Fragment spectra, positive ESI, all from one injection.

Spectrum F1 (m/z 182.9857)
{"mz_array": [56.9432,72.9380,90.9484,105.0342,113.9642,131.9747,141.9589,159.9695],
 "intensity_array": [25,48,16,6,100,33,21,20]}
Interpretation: Likely inorganic or metal-containing ion. Estimated probability 0.80. Eluted at 36 s.

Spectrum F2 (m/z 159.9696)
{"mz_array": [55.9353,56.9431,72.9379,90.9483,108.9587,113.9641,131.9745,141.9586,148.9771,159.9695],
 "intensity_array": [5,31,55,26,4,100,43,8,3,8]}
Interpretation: Likely inorganic or metal-containing ion. Estimated probability 0.80. Eluted at 37 s.

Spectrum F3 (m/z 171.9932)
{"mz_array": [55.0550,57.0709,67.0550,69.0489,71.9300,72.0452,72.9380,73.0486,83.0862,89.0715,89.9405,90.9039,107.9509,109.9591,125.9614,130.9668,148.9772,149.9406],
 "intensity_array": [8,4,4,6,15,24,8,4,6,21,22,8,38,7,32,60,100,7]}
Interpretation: Likely inorganic or metal-containing ion. Estimated probability 0.80. Eluted at 38 s.

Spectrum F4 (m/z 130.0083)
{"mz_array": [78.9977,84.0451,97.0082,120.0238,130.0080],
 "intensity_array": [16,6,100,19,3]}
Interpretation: Reads as aluminium adduct ion (AlC3H5NO3+). Estimated probability 0.52. Eluted at 38 s.

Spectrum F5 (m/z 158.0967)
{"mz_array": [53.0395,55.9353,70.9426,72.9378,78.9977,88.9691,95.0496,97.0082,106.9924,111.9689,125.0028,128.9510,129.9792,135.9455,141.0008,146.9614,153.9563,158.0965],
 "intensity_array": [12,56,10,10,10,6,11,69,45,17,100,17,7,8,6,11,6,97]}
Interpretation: No confident formula. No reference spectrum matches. Eluted at 39 s.

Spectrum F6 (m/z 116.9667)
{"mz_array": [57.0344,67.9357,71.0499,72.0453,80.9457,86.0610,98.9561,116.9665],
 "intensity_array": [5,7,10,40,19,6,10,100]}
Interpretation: Losses from the precursor: H2O to 98.9561, 2 H2O to 80.9457. No confident formula. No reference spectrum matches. Eluted at 39 s.

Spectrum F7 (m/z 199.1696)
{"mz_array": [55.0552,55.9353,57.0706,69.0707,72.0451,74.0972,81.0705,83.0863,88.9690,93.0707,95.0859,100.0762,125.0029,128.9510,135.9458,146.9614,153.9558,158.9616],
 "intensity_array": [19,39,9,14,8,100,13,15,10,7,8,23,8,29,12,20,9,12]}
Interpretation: Likely formula C12H22O2 ([M+H]+, ion C12H23O2+). Some main peaks are unassigned, so the spectrum may be mixed. Eluted at 39 s.

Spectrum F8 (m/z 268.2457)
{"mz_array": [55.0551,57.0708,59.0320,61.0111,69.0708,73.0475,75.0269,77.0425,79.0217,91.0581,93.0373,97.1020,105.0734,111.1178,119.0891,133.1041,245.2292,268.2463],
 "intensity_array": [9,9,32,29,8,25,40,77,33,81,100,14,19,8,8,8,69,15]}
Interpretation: No confident formula. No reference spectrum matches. Eluted at 40 s.

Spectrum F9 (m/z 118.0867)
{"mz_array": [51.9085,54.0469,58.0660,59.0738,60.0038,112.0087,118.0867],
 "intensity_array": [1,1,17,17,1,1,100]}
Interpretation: Tentative composition C5H12NO2+. Class: Carboxylic acids and derivatives. May be an in-source fragment. Estimated probability 0.84. Eluted at 51 s.
Peak assignments: 118.0867 = C5H12NO2+ (precursor); 58.0660 = C3H8N+ (C2H4O2 lost)

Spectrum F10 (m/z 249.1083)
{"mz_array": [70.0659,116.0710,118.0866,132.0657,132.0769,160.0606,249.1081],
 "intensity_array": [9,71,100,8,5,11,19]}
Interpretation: [M+H]+ of C9H16N2O6; best candidate, uncertain: 2-[2-[bis(carboxymethyl)amino]ethyl-methylamino]acetic acid, CN(CCN(CC(=O)O)CC(=O)O)CC(=O)O. Class: Carboxylic acids and derivatives. Estimated probability 0.62. Eluted at 51 s.
Peak assignments: 249.1081 = C9H17N2O6+ (precursor); 160.0606 = C6H10NO4+ (C3H7NO2 lost); 132.0657 = C5H10NO3+ (C4H7NO3 lost); 118.0866 = C5H12NO2+ (C4H5NO4 lost); 116.0710 = C5H10NO2+ (C4H7NO4 lost); 70.0659 = C4H8N+ (C5H9NO6 lost)
Possible structures for C9H16N2O6 [M+H]+ (probability): 2-[2-[bis(carboxymethyl)amino]ethyl-methylamino]acetic acid, CN(CCN(CC(=O)O)CC(=O)O)CC(=O)O (0.62); CC(NCCN(CC(=O)O)CC(=O)O)C(=O)O (in silico) (0.03); none of these (0.35)

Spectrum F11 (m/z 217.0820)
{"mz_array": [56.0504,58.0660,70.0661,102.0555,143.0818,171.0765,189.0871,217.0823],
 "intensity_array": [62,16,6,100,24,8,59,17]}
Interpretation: Likely formula C8H12N2O5 ([M+H]+, ion C8H13N2O5+). Class: Carboxylic acids and derivatives. Estimated probability 0.81. Eluted at 53 s.
Peak assignments: 217.0823 = C8H13N2O5+ (precursor); 189.0871 = C7H13N2O4+ (CO lost); 171.0765 = C7H11N2O3+ (CH2O2 lost); 143.0818 = C6H11N2O2+ (C2H2O3 lost); 102.0555 = C4H8NO2+ (C4H5NO3 lost); 70.0661 = C4H8N+ (C4H5NO5 lost); 58.0660 = C3H8N+ (C5H5NO5 lost); 56.0504 = C3H6N+ (C5H7NO5 lost)
Possible structures (probability): 2-[4-(carboxymethyl)-3-oxopiperazin-1-yl]acetic acid, O=C(O)CN1CCN(CC(=O)O)C(=O)C1 as [M+H]+ (0.29); Ethylenediaminetriacetic acid, O=C(O)CNCCN(CC(=O)O)CC(=O)O as [M+H-H2O]+ (0.18); none of these (0.53)

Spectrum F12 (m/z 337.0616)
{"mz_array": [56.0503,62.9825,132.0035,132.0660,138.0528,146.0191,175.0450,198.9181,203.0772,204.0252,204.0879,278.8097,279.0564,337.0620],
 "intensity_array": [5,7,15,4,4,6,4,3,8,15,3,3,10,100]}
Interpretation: No confident formula. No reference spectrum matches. Eluted at 53 s.

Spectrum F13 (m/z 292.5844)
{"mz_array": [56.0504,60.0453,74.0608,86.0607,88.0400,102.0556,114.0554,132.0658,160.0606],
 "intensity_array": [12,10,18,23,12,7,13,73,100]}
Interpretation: No confident formula. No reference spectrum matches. Eluted at 54 s.

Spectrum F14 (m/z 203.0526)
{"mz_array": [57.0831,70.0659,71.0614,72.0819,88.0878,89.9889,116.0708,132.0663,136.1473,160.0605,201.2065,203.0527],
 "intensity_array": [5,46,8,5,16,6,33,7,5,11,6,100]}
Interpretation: No confident formula. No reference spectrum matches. Eluted at 54 s.

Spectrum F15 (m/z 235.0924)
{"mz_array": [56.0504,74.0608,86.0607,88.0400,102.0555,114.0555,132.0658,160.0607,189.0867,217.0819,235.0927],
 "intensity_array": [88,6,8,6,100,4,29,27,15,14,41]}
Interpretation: Likely Ethylenediaminetriacetic acid, O=C(O)CNCCN(CC(=O)O)CC(=O)O (C8H14N2O6, [M+H]+). Estimated probability 0.71. Eluted at 57 s.
Peak assignments: 235.0927 = C8H15N2O6+ (precursor); 217.0819 = C8H13N2O5+ (H2O lost); 160.0607 = C6H10NO4+ (piece *CCN(CC(=O)O)CC(=O)O); 132.0658 = C5H10NO3+ (C3H5NO3 lost); 114.0555 = C5H8NO2+ (C3H7NO4 lost); 102.0555 = C4H8NO2+ (piece *CCNCC(=O)O); 88.0400 = C3H6NO2+ (C5H9NO4 lost); 86.0607 = C4H8NO+ (C4H7NO5 lost); 74.0608 = C3H8NO+ (C5H7NO5 lost); 56.0504 = C3H6N+ (C5H9NO6 lost)
Possible structures for C8H14N2O6 [M+H]+ (probability): Ethylenediaminetriacetic acid, O=C(O)CNCCN(CC(=O)O)CC(=O)O (0.71); none of these (0.29)

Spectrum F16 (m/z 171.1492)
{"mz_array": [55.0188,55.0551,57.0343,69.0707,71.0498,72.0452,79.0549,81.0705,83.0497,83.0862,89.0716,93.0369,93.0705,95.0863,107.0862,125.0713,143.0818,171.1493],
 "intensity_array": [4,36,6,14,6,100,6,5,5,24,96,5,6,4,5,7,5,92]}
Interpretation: [M+H]+ of C9H18N2O; best candidate, uncertain: 3-Cyclohexyl-1,1-dimethylurea, CN(C)C(=O)NC1CCCCC1. Estimated probability 0.53. Eluted at 59 s.
Peak assignments: 171.1493 = C9H19N2O+ (precursor); 107.0862 = C8H11+ (CH8N2O lost); 95.0863 = C7H11+ (C2H8N2O lost); 93.0705 = C7H9+ (C2H10N2O lost); 89.0716 = C3H9N2O+ (C6H10 lost); 83.0862 = C6H11+ (C3H8N2O lost); 83.0497 = C5H7O+ (C4H12N2 lost); 81.0705 = C6H9+ (C3H10N2O lost); 79.0549 = C6H7+ (C3H12N2O lost); 72.0452 = C3H6NO+ (C6H13N lost); 71.0498 = C4H7O+ (C5H12N2 lost); 69.0707 = C5H9+ (C4H10N2O lost); 57.0343 = C3H5O+ (C6H14N2 lost); 55.0551 = C4H7+ (C5H12N2O lost); 55.0188 = C3H3O+ (C6H16N2 lost)
Possible structures for C9H18N2O [M+H]+ (probability): 3-Cyclohexyl-1,1-dimethylurea, CN(C)C(=O)NC1CCCCC1 (0.53); none of these (0.47)

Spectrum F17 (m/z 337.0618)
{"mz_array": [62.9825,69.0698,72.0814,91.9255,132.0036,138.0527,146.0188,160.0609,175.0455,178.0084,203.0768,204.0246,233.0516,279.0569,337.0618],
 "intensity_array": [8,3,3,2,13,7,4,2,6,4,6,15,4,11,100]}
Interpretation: Formula candidates: C16H14N2NaO3S+ 0.14. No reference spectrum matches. Eluted at 59 s.

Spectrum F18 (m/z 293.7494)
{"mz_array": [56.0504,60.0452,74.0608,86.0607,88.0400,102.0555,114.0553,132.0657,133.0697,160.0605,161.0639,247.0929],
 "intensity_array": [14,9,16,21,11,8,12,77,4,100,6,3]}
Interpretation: No confident formula. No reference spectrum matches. Eluted at 60 s.

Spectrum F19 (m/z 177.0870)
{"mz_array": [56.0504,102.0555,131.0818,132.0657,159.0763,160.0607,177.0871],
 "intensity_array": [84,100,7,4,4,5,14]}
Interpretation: Likely Ethylenediaminediacetic acid, O=C(O)CNCCNCC(=O)O (C6H12N2O4, [M+H]+). Class: Carboxylic acids and derivatives. Estimated probability 0.72. Eluted at 61 s.
Peak assignments: 177.0871 = C6H13N2O4+ (precursor); 160.0607 = C6H10NO4+ (NH3 lost); 159.0763 = C6H11N2O3+ (H2O lost); 131.0818 = C5H11N2O2+ (CH2O2 lost); 102.0555 = C4H8NO2+ (piece *CCNCC(=O)O); 56.0504 = C3H6N+ (C3H7NO4 lost)
Possible structures for C6H12N2O4 [M+H]+ (probability): Ethylenediaminediacetic acid, O=C(O)CNCCNCC(=O)O (0.72); 2-[2-aminoethyl(carboxymethyl)amino]acetic acid, NCCN(CC(=O)O)CC(=O)O (0.11); none of these (0.17)

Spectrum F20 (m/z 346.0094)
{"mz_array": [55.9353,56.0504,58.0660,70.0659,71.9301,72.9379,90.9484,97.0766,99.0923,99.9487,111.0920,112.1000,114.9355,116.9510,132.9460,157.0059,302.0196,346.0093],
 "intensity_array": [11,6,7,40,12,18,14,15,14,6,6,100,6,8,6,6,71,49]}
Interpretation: Reads as iron adduct ion (FeC10H14N2O8+). Estimated probability 0.67. Eluted at 62 s.

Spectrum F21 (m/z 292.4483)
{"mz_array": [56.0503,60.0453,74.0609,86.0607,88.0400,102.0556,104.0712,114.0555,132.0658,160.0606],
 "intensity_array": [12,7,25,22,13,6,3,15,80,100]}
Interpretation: No confident formula. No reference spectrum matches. Eluted at 62 s.

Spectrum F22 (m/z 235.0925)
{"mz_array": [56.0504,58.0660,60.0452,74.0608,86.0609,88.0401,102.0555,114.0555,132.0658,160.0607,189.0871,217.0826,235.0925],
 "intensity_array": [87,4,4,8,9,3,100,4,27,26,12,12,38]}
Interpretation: Likely Ethylenediaminetriacetic acid, O=C(O)CNCCN(CC(=O)O)CC(=O)O (C8H14N2O6, [M+H]+). Class: Carboxylic acids and derivatives. Estimated probability 0.71. Eluted at 63 s.
Peak assignments: 235.0925 = C8H15N2O6+ (precursor); 217.0826 = C8H13N2O5+ (H2O lost); 189.0871 = C7H13N2O4+ (CH2O2 lost); 160.0607 = C6H10NO4+ (piece *CCN(CC(=O)O)CC(=O)O); 132.0658 = C5H10NO3+ (C3H5NO3 lost); 114.0555 = C5H8NO2+ (C3H7NO4 lost); 102.0555 = C4H8NO2+ (piece *CCNCC(=O)O); 86.0609 = C4H8NO+ (C4H7NO5 lost); 74.0608 = C3H8NO+ (C5H7NO5 lost); 56.0504 = C3H6N+ (C5H9NO6 lost)
Possible structures for C8H14N2O6 [M+H]+ (probability): Ethylenediaminetriacetic acid, O=C(O)CNCCN(CC(=O)O)CC(=O)O (0.71); none of these (0.29)

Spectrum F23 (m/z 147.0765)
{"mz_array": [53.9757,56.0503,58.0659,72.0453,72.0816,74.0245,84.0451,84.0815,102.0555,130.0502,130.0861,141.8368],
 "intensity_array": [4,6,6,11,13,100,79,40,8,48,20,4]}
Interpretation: Likely Glutamine, NC(=O)CCC(N)C(=O)O (C5H10N2O3, [M+H]+). Class: Carboxylic acids and derivatives. Estimated probability 0.85. Eluted at 63 s.
Peak assignments: 130.0502 = C5H8NO3+ (NH3 lost); 102.0555 = C4H8NO2+ (CH3NO lost); 84.0451 = C4H6NO+ (CH5NO2 lost); 74.0245 = C2H4NO2+ (C3H7NO lost); 72.0816 = C4H10N+ (CHNO3 lost); 72.0453 = C3H6NO+ (C2H5NO2 lost); 58.0659 = C3H8N+ (C2H3NO3 lost); 56.0503 = C3H6N+ (C2H5NO3 lost)
Possible structures for C5H10N2O3 [M+H]+ (probability): Glutamine, NC(=O)CCC(N)C(=O)O (0.85); none of these (0.15)

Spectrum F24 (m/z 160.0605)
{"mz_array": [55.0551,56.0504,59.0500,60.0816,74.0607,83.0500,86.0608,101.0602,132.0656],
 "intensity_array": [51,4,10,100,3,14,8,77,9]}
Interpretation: Tentative composition C6H10NO4+. Estimated probability 0.85. Eluted at 64 s.
Peak assignments: 132.0656 = C5H10NO3+ (CO lost); 101.0602 = C5H9O2+ (CHNO2 lost); 86.0608 = C4H8NO+ (C2H2O3 lost); 83.0500 = C5H7O+ (CH3NO3 lost); 60.0816 = C3H10N+ (C3O4 lost); 59.0500 = C3H7O+ (C3H3NO3 lost); 56.0504 = C3H6N+ (C3H4O4 lost); 55.0551 = C4H7+ (C2H3NO4 lost)

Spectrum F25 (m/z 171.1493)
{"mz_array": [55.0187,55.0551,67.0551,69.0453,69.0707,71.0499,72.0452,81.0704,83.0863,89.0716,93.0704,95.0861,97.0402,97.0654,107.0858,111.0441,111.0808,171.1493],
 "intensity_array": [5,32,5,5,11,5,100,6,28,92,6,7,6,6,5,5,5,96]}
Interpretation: Likely formula C9H18N2O ([M+H]+, ion C9H19N2O+). Estimated probability 0.90. Eluted at 65 s.
Peak assignments: 171.1493 = C9H19N2O+ (precursor); 111.0808 = C7H11O+ (C2H8N2 lost); 107.0858 = C8H11+ (CH8N2O lost); 97.0654 = C6H9O+ (C3H10N2 lost); 95.0861 = C7H11+ (C2H8N2O lost); 93.0704 = C7H9+ (C2H10N2O lost); 89.0716 = C3H9N2O+ (C6H10 lost); 83.0863 = C6H11+ (C3H8N2O lost); 81.0704 = C6H9+ (C3H10N2O lost); 72.0452 = C3H6NO+ (C6H13N lost); 71.0499 = C4H7O+ (C5H12N2 lost); 69.0707 = C5H9+ (C4H10N2O lost); 69.0453 = C3H5N2+ (C6H14O lost); 67.0551 = C5H7+ (C4H12N2O lost); 55.0551 = C4H7+ (C5H12N2O lost); 55.0187 = C3H3O+ (C6H16N2 lost)
Possible structures for C9H18N2O [M+H]+ (probability): 3-Cyclohexyl-1,1-dimethylurea, CN(C)C(=O)NC1CCCCC1 (0.37); none of these (0.63)

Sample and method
Acquired on: Q Exactive
Preparation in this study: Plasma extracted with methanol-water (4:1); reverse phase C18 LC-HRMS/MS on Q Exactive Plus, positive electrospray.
Run type: pooled QC
Method: C18 positive, Q Exactive Plus
Title: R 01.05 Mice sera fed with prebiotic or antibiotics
